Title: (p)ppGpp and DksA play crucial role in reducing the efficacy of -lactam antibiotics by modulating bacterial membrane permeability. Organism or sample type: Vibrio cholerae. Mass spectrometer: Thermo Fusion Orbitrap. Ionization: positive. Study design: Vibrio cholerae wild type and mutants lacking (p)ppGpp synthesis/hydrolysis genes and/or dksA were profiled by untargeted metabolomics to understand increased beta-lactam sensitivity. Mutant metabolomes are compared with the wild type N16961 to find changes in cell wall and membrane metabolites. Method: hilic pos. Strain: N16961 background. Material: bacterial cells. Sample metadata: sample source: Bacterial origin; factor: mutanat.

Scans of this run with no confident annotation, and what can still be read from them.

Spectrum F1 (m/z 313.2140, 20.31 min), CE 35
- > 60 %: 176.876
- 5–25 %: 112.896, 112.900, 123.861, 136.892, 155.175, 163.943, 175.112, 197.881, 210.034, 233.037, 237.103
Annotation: Ion formula C16H34KO3+; adduct and structure open. This ion alone may not settle the call. Much of the strong signal is not assigned to this ion.

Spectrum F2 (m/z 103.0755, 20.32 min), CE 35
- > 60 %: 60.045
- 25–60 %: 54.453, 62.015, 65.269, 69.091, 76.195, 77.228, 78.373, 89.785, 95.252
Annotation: C5H11O2+; most likely C5H10O2 as [M+H]+. No structure assigned. Much of the strong signal is not assigned to this ion.

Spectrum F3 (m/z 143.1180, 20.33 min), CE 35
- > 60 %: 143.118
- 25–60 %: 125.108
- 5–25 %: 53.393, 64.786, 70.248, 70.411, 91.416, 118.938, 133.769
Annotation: Ion formula C7H15N2O+; adduct and structure open. This scan alone may not settle the call. Much of the strong signal is not assigned to this ion.

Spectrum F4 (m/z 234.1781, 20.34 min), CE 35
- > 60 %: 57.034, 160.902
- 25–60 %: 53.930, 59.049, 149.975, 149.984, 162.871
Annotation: Ion formula C12H25O4+; adduct and structure open. The selected precursor is its M+1 isotope peak. The spectrum may be mixed.

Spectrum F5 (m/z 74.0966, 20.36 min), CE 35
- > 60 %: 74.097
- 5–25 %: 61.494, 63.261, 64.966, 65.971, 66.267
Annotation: Tentative composition C4H12N+. This scan alone may not settle the call.

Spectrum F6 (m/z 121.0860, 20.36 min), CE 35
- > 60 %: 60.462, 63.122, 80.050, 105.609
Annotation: Tentative composition C5H13O3+. This scan alone may not settle the call. Much of the strong signal is not assigned to this ion.

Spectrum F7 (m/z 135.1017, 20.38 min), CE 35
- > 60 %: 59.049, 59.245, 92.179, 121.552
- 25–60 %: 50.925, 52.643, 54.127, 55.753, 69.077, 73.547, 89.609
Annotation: C6H15O3+; most likely C6H14O3 as [M+H]+. No structure assigned. Much of the strong signal is not assigned to this ion.

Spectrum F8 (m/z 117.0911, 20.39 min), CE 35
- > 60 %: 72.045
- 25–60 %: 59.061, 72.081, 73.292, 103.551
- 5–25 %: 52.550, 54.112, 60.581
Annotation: C6H13O2+; most likely C6H12O2 as [M+H]+. No structure assigned. Much of the strong signal is not assigned to this ion.

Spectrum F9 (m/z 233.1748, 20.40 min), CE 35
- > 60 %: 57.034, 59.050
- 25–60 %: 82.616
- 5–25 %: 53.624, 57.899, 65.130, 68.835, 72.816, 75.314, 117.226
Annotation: Ion formula C12H25O4+; adduct and structure open.
Possible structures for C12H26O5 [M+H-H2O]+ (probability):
  Tetrapropylene glycol, CC(O)COC(C)COC(C)COC(C)CO 0.16
  none of these 0.84
Peak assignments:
  57.034 C3H5O+
  59.050 C3H7O+

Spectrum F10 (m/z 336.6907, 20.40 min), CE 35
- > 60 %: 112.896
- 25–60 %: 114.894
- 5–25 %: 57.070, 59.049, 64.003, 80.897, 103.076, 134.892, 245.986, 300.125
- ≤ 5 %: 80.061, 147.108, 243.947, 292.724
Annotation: Reads as inorganic or metal-containing ion.

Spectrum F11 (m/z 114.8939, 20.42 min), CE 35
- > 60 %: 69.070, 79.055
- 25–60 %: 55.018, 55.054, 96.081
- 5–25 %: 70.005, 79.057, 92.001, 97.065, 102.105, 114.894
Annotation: No confident formula. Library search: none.

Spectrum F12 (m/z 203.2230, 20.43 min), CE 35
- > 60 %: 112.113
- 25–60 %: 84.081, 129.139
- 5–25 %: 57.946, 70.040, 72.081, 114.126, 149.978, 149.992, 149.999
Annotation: Ion formula C10H27N4+; adduct and structure open. This scan alone may not settle the call. Much of the strong signal is not assigned to this ion.

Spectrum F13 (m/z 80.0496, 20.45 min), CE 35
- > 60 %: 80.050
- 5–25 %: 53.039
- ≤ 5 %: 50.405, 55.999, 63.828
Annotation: Ion formula C5H6N+; adduct and structure open. This scan alone may not settle the call.
Peak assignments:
  53.039 C4H5+
  80.050 precursor

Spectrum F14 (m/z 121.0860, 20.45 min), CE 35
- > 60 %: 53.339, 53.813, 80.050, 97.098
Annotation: Tentative composition C5H13O3+. This scan alone may not settle the call. Much of the strong signal is not assigned to this ion.

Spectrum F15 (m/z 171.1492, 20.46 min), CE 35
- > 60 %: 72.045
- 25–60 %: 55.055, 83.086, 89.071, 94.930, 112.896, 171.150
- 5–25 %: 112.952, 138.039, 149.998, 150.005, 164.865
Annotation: Tentatively 3-Cyclohexyl-1,1-dimethylurea, CN(C)C(=O)NC1CCCCC1 (C9H18N2O, [M+H]+).
Possible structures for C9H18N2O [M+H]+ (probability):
  3-Cyclohexyl-1,1-dimethylurea, CN(C)C(=O)NC1CCCCC1 0.59
  N,N,4,4,6-pentamethyl-5,6-dihydro-1,3-oxazin-2-amine, CC1CC(C)(C)N=C(N(C)C)O1 0.05
  none of these 0.36
Peak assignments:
  55.055 C4H7+
  72.045 C3H6NO+
  83.086 C6H11+
  89.071 C3H9N2O+
  171.150 precursor
